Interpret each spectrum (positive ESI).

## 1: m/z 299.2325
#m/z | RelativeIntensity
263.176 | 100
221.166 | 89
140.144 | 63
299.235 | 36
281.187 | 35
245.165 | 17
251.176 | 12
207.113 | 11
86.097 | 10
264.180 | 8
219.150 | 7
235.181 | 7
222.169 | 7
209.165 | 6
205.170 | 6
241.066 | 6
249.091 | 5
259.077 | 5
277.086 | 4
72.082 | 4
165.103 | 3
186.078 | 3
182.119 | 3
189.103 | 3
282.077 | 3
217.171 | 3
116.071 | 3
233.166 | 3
Low-mass fragments fit 140.144 C9H18N+, 86.097 C5H12N+. No confident formula. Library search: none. tR 561 s.

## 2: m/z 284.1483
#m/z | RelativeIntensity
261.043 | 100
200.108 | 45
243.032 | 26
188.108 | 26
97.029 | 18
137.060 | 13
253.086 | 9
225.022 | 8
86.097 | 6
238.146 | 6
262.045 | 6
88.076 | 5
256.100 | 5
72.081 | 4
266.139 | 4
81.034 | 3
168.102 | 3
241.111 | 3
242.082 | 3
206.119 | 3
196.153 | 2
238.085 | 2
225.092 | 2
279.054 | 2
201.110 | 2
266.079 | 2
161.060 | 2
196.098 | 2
Low-mass fragments fit 137.060 C8H9O2+, 97.029 C5H5O2+, 88.076 C4H10NO+, 86.097 C5H12N+. No confident formula. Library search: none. tR 562 s.

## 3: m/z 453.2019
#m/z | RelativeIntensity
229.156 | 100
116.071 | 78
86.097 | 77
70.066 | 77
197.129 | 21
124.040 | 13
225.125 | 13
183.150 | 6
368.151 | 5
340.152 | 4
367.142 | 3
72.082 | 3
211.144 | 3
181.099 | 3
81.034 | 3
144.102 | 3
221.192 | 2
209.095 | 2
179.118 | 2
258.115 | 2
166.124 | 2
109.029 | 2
Low-mass fragments fit 124.040 C6H6NO2+, 116.071 C5H10NO2+, 86.097 C5H12N+. Often a marker: 86.097 (leucine or isoleucine immonium); isomers are possible. No confident formula. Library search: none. tR 562 s.

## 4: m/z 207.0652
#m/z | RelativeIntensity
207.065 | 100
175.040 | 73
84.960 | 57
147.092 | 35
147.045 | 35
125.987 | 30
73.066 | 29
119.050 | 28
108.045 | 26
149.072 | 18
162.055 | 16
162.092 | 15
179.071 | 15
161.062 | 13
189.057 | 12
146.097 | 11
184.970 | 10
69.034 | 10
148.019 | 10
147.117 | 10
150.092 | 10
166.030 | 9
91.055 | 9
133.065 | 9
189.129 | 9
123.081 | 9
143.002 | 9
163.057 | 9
The ion is C11H11O4+. tR 563 s.

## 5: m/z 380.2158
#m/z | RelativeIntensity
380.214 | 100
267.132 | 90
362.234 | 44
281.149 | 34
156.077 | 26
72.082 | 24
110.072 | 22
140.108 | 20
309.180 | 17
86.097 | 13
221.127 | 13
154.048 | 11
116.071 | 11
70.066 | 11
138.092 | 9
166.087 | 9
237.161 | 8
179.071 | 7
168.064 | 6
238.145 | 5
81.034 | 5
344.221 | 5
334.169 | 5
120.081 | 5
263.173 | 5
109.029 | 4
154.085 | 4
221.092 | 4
Low-mass fragments fit 166.087 C9H12NO2+, 156.077 C6H10N3O2+, 140.108 C8H14NO+, 138.092 C8H12NO+, 120.081 C8H10N+, 116.071 C5H10NO2+, 110.072 C5H8N3+, 81.034 C5H5O+, 72.082 C4H10N+. Often a marker: 110.072 (histidine immonium); isomers are possible. No confident formula. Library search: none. tR 563 s.

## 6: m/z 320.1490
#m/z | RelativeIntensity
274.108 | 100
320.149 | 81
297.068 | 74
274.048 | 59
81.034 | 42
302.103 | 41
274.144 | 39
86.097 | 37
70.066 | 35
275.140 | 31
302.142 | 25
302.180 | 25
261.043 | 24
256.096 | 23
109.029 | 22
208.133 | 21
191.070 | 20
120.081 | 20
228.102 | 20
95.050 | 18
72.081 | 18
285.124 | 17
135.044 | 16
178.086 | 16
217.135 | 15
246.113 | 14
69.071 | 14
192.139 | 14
C17H22NO5+; most likely C17H21NO5 as [M+H]+. No structure assigned. tR 563 s.

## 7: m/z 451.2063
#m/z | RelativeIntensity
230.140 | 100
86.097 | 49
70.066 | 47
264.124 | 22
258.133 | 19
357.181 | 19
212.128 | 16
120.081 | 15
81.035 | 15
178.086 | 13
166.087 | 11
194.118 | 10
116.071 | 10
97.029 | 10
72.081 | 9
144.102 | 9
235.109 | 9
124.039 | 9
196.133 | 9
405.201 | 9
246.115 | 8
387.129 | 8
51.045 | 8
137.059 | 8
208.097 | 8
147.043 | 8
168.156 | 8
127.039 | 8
Low-mass fragments fit 124.039 C6H6NO2+, 120.081 C8H10N+, 116.071 C5H10NO2+, 97.029 C5H5O2+, 86.097 C5H12N+, 72.081 C4H10N+. Often a marker: 120.081 (phenylalanine immonium), 86.097 (leucine or isoleucine immonium); isomers are possible. No confident formula. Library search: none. tR 563 s.

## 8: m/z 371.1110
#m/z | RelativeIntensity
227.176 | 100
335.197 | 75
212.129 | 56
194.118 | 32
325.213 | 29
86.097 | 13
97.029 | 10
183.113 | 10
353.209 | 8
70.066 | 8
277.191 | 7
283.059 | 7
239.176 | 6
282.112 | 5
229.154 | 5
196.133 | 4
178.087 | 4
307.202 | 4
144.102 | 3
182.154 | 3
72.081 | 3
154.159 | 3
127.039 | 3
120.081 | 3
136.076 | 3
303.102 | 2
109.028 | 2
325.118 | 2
Low-mass fragments fit 97.029 C5H5O2+, 86.097 C5H12N+. No confident formula. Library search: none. tR 562 s.

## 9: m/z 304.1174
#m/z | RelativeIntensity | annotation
304.119 | 100 | C16H18NO5+ (precursor)
181.134 | 50 | 
258.113 | 48 | C15H16NO3+ (CH2O2 lost)
180.103 | 33 | C10H14NO2+ (C6H4O3 lost)
286.108 | 24 | 
209.129 | 18 | 
216.067 | 14 | C12H10NO3+ (C4H8O2 lost)
178.087 | 13 | C10H12NO2+ (C6H6O3 lost)
244.097 | 9 | C14H14NO3+ (C2H4O2 lost)
268.098 | 8 | C16H14NO3+ (2 H2O lost)
70.066 | 8 | C4H8N+
166.087 | 8 | C9H12NO2+ (C7H6O3 lost)
226.087 | 7 | C14H12NO2+ (C2H6O3 lost)
287.083 | 7 | 
149.060 | 7 | C9H9O2+ (C7H9NO3 lost)
240.102 | 6 | C15H14NO2+ (CH2O2 + H2O lost)
237.124 | 6 | 
287.141 | 6 | 
81.034 | 6 | C5H5O+
95.013 | 6 | C5H3O2+
287.109 | 5 | 
230.118 | 5 | C14H16NO2+ (C2H2O3 lost)
216.102 | 5 | C13H14NO2+ (C3H4O3 lost)
121.065 | 5 | C8H9O+ (C8H9NO4 lost)
259.089 | 5 | 
152.107 | 5 | C9H14NO+ (C7H4O4 lost)
163.075 | 4 | 
120.081 | 4 | C8H10N+ (C8H8O5 lost)
Best ion formula, uncertain: C16H18NO5+. Estimated probability 0.52. tR 561 s.

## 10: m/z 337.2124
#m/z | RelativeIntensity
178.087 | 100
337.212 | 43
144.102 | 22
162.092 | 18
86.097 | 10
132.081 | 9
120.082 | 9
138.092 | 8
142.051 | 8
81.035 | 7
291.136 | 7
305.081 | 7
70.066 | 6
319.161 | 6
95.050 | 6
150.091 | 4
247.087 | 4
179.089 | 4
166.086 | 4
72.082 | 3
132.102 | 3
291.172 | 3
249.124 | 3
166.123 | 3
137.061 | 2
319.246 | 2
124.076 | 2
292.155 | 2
Low-mass fragments fit 144.102 C7H14NO2+, 142.051 C6H8NO3+, 138.092 C8H12NO+, 132.081 C9H10N+, 120.082 C8H10N+, 95.050 C6H7O+, 86.097 C5H12N+, 70.066 C4H8N+. Ranked ion formulas (unconfirmed): C18H29N2O4+ (score 0.26, explains 73%). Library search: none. tR 562 s.

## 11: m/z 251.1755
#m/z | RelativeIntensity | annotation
191.119 | 100 | C11H15N2O+ (C3H8O lost)
105.071 | 32 | C8H9+ (C6H14N2O2 lost)
164.071 | 31 | C9H10NO2+ (C5H13N lost)
233.081 | 15 | 
233.045 | 12 | 
221.166 | 9 | C13H21N2O+ (CH2O lost)
229.093 | 9 | 
173.108 | 9 | C11H13N2+ (C3H10O2 lost)
161.108 | 7 | C10H13N2+ (C4H10O2 lost)
164.094 | 7 | 
241.134 | 6 | 
209.130 | 6 | C11H17N2O2+ (C3H6 lost)
96.045 | 6 | C5H6NO+ (C9H17NO lost)
233.127 | 6 | 
205.135 | 5 | C12H17N2O+ (C2H6O lost)
221.131 | 5 | 
247.104 | 5 | 
194.081 | 5 | 
192.121 | 4 | 
211.145 | 4 | C11H19N2O2+ (C3H4 lost)
86.061 | 4 | 
166.086 | 4 | 
81.034 | 4 | 
234.113 | 4 | 
206.118 | 3 | 
233.159 | 3 | 
86.097 | 3 | 
178.123 | 3 | 
Best ion formula, uncertain: C14H23N2O2+. Estimated probability 0.69. tR 563 s.

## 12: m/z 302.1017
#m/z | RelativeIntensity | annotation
177.055 | 100 | C10H9O3+ (C6H7NO2 lost)
302.104 | 35 | C16H16NO5+ (precursor)
142.160 | 35 | 
86.097 | 18 | 
261.043 | 17 | 
256.097 | 15 | C15H14NO3+ (CH2O2 lost)
284.093 | 11 | C16H14NO4+ (H2O lost)
145.029 | 10 | C9H5O2+ (C7H11NO3 lost)
238.148 | 10 | 
143.163 | 10 | 
192.139 | 9 | 
193.146 | 6 | 
274.108 | 5 | C15H16NO4+ (CO lost)
108.045 | 5 | C6H6NO+ (C10H10O4 lost)
70.066 | 5 | C4H8N+
173.060 | 4 | C11H9O2+ (C5H7NO3 lost)
242.085 | 4 | 
239.153 | 4 | 
249.091 | 4 | 
256.133 | 4 | 
270.085 | 3 | 
72.081 | 3 | 
258.112 | 3 | 
284.058 | 3 | 
243.031 | 3 | 
228.103 | 3 | 
176.071 | 3 | 
81.034 | 2 | 
C16H16NO5+; most likely C16H15NO5 as [M+H]+. No structure assigned. Estimated probability 0.82. tR 563 s.

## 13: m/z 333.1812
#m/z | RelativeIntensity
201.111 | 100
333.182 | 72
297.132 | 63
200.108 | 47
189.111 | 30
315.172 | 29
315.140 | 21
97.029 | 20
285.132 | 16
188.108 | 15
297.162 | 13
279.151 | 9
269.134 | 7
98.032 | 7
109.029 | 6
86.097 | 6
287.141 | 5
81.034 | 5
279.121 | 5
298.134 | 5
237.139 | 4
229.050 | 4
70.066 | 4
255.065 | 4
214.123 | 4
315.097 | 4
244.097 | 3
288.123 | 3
Best ion formula, uncertain: C18H25N2O4+. This ion alone may not settle the call. tR 562 s.

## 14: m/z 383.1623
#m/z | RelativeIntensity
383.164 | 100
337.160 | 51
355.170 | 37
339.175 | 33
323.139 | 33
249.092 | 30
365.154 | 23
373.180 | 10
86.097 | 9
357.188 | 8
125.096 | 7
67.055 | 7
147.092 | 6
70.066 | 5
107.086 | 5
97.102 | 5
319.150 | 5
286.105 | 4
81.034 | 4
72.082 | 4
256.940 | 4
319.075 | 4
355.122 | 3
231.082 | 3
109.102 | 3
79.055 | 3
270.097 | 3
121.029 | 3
Neutral losses: H2O to 365.154, CO to 355.170, CO2 to 339.175. Low-mass fragments fit 147.092 C9H11N2+, 125.096 C8H13O+, 109.102 C8H13+, 107.086 C8H11+, 97.102 C7H13+, 86.097 C5H12N+, 81.034 C5H5O+, 70.066 C4H8N+, 67.055 C5H7+. Often a marker: 86.097 (leucine or isoleucine immonium); isomers are possible. Ranked ion formulas (unconfirmed): C18H27N2O5S+ (score 0.14, explains 71%). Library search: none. tR 562 s.

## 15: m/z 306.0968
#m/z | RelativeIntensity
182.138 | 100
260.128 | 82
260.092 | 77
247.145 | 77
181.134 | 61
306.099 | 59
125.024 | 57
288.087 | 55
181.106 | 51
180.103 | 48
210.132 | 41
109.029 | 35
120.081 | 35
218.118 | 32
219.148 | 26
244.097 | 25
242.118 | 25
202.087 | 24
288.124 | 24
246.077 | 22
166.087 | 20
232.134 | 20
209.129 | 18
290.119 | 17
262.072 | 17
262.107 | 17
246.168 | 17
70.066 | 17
Neutral losses: H2O to 288.087, CO2 to 262.107, CH2O2 to 260.092, C2H4O2 to 246.077. Low-mass fragments fit 125.024 C6H5O3+, 120.081 C8H10N+, 109.029 C6H5O2+, 70.066 C4H8N+. Often a marker: 120.081 (phenylalanine immonium), 70.066 (proline immonium); isomers are possible. No confident formula. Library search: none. tR 563 s.

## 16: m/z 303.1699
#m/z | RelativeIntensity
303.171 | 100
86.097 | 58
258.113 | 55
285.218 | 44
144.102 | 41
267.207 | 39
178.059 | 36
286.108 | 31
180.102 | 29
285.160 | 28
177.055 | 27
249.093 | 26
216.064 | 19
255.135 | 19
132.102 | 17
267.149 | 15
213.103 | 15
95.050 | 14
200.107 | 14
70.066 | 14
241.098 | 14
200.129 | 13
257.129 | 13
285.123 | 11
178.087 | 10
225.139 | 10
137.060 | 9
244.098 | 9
Neutral losses: H2O to 285.160, C2H7N to 258.113, C2H6O to 257.129, C3H9N to 244.098. Low-mass fragments fit 144.102 C7H14NO2+, 132.102 C6H14NO2+, 95.050 C6H7O+, 86.097 C5H12N+, 70.066 C4H8N+. Often a marker: 86.097 (leucine or isoleucine immonium), 70.066 (proline immonium); isomers are possible. No confident formula. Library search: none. tR 563 s.

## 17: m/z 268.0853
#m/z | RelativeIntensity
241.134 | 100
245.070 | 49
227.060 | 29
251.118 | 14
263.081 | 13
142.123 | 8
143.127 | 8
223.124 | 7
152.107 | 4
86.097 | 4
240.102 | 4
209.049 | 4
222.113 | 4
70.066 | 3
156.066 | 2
Reads as calcium adduct ion (CaC12H17N2ONa+). Estimated probability 0.54. tR 561 s.

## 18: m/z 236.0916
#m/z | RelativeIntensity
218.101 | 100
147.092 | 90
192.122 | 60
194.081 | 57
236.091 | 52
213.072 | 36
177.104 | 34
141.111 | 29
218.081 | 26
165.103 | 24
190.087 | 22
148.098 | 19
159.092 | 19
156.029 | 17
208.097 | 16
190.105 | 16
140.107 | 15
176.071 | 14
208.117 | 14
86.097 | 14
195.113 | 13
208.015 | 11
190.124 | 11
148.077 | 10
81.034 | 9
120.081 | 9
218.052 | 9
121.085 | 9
The ion is C12H14NO4+. A better scan would help confirm this. tR 563 s.

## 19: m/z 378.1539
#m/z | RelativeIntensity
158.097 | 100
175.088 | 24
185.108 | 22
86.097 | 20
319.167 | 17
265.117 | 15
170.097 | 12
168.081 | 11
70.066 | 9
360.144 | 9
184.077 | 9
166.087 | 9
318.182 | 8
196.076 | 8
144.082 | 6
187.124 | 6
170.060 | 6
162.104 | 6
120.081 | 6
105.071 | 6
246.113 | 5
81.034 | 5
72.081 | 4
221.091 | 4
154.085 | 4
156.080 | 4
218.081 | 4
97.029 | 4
Low-mass fragments fit 170.097 C12H12N+, 166.087 C9H12NO2+, 162.104 C9H12N3+, 158.097 C11H12N+, 120.081 C8H10N+, 105.071 C8H9+, 86.097 C5H12N+, 70.066 C4H8N+. Often a marker: 86.097 (leucine or isoleucine immonium); isomers are possible. No confident formula. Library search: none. tR 562 s.

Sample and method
Source given for the study: cereal vinegar sediment (food)
Instrument: Q Exactive HF-X
Sample metadata: material: cereal vinegar sediment; method: positive mode, HSS T3, Q Exactive HF-X; extract: 80% methanol
Title: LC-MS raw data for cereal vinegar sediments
